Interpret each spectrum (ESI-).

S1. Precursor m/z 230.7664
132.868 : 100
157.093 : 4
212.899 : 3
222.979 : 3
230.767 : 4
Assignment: Reads as inorganic or metal-containing ion. Retention time: 595 s. Collision energy 77.

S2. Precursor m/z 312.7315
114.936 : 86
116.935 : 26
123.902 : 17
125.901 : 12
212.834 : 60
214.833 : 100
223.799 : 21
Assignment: Reads as inorganic or metal-containing ion. Retention time: 595 s. Collision energy 77.

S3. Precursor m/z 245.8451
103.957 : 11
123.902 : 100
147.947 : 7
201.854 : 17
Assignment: Reads as inorganic or metal-containing ion. Retention time: 595 s. Collision energy 77.

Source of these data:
Instrument: Thermo Orbitrap Exploris 240
Sample: run type: blank; material: Bacterial cells
Project: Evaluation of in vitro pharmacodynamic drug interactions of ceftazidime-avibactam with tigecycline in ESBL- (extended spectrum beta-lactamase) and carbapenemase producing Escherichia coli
